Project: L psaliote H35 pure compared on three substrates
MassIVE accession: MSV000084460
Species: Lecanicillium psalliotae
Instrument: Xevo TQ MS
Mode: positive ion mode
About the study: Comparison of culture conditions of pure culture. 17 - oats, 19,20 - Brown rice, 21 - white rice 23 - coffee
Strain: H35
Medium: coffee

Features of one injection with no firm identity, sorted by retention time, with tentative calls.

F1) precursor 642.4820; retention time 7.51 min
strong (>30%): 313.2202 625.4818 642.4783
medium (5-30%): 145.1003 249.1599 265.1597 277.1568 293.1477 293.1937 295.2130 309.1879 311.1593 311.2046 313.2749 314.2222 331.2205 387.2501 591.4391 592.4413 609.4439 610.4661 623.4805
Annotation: Best ion formula, uncertain: C40H65O6+. The selected precursor is its M+1 isotope peak.

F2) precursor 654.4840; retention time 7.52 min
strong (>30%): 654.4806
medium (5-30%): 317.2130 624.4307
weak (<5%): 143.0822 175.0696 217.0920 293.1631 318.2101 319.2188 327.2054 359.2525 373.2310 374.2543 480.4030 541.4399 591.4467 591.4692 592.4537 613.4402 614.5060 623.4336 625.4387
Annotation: By mass alone: 143.0822 C6H11N2O2+. No formula scored well. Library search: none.

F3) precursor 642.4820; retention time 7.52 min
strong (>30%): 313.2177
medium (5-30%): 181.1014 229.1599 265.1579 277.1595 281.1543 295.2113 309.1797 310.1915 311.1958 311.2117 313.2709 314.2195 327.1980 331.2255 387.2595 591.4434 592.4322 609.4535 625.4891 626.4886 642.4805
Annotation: Best ion formula, uncertain: C40H65O6+. The selected precursor is its M+1 isotope peak.

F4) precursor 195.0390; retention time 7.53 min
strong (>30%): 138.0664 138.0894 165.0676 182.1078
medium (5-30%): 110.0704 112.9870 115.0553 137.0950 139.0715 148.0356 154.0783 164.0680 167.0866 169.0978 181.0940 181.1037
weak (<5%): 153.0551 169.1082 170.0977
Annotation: No formula scored well. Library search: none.

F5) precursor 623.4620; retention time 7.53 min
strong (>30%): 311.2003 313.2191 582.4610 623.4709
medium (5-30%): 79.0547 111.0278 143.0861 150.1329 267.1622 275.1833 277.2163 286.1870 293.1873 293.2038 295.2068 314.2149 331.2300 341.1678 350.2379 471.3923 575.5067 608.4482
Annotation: By mass alone: 143.0861 C11H11+, 79.0547 C6H7+. No formula scored well. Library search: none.

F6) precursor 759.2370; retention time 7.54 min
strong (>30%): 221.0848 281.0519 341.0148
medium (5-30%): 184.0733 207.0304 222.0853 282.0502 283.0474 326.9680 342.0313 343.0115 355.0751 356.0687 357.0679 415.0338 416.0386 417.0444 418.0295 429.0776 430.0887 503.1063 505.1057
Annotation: Likely siloxane background ion.

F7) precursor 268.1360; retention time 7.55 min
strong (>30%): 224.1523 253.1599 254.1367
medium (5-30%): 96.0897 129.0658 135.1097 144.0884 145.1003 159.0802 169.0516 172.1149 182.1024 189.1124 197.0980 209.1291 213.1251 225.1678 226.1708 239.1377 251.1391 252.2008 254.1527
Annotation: By mass alone: 129.0658 C5H9N2O2+. No formula scored well. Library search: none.

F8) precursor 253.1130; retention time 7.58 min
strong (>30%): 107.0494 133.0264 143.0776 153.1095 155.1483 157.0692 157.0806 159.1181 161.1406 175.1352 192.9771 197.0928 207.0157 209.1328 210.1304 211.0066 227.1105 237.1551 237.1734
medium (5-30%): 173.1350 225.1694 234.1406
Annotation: No formula scored well. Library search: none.

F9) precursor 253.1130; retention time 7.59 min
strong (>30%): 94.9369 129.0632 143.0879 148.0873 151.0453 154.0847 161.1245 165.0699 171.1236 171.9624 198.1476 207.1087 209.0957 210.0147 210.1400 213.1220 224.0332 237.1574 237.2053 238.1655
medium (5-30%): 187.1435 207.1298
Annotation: By mass alone: 148.0873 C8H10N3+. No formula scored well. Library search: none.

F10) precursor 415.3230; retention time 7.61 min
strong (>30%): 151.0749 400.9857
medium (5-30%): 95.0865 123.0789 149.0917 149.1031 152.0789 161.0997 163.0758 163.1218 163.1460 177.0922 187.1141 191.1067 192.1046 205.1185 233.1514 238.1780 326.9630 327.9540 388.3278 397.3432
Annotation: Best ion formula, uncertain: C27H43O3+.

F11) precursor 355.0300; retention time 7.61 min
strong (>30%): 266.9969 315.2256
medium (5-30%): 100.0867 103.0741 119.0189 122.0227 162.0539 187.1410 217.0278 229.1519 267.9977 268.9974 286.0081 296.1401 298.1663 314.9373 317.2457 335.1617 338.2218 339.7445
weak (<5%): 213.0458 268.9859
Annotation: Likely siloxane background ion. This scan alone may not settle the call.

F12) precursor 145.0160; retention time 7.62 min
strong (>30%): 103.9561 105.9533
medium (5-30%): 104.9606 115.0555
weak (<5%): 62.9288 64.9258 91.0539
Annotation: Likely inorganic or metal-containing ion.

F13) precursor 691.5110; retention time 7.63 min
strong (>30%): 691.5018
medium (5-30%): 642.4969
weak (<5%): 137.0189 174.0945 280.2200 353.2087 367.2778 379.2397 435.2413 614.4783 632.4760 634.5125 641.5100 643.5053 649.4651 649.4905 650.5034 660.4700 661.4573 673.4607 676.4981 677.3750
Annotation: Losses from the precursor: CH5N to 660.4700, C3H6 to 649.4651, CH4S to 643.5053. No formula scored well. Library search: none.

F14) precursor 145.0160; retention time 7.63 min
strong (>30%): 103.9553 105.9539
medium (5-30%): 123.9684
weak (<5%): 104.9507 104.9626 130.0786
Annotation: Likely inorganic or metal-containing ion.

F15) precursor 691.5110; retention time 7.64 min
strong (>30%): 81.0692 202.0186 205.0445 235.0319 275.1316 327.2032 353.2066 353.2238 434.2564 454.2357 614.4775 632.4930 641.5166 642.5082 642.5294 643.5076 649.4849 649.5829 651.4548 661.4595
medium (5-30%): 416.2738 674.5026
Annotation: Losses from the precursor: CH4S to 643.5076. No formula scored well. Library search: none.

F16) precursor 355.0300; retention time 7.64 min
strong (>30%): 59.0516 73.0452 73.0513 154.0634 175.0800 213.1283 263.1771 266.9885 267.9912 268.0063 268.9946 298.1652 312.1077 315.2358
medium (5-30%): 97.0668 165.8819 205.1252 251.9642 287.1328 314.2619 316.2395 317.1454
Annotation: Likely siloxane background ion. This scan alone may not settle the call.

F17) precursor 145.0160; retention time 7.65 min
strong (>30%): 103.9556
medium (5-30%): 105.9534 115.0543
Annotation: Likely inorganic or metal-containing ion.

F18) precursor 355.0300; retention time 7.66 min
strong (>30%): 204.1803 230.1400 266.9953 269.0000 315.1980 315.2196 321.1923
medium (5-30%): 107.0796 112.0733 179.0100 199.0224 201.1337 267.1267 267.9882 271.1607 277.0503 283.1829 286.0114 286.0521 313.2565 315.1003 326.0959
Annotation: Likely siloxane background ion. This scan alone may not settle the call.

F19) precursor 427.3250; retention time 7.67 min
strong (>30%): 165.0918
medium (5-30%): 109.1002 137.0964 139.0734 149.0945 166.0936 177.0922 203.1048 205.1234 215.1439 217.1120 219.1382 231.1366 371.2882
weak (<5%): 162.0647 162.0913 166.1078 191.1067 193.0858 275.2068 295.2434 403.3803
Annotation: Candidate ion formulas, none certain: C25H47O3S+, score 0.54. Assuming C25H47O3S+: fragment formulas: 295.2434 C22H31+, 219.1382 C14H19O2+, 215.1439 C15H19O+, 205.1234 C13H17O2+, 191.1067 C12H15O2+, 177.0922 C11H13O2+, 165.0918 C10H13O2+, 137.0964 C9H13O+. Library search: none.

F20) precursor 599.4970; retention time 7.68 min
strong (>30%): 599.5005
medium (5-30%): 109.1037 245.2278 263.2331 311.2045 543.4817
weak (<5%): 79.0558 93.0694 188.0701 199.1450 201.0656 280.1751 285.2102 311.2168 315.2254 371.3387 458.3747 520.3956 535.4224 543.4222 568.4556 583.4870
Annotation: Losses from the precursor: CH5N to 568.4556. By mass alone: 93.0694 C7H9+. No formula scored well. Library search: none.

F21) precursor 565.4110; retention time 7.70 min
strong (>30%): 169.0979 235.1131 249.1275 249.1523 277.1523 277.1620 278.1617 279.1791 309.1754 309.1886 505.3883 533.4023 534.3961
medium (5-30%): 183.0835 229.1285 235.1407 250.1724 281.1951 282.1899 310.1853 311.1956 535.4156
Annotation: Losses from the precursor: C2H4O2 to 505.3883. By mass alone: 169.0979 C8H13N2O2+. No formula scored well. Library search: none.

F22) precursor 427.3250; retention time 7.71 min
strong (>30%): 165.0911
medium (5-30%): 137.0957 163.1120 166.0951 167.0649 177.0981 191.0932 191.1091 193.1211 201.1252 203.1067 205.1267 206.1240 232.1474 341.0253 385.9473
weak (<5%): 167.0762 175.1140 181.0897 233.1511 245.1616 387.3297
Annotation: By mass alone: 163.1120 C11H15O+. Candidate ion formulas, none certain: C25H47O3S+, score 0.32. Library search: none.
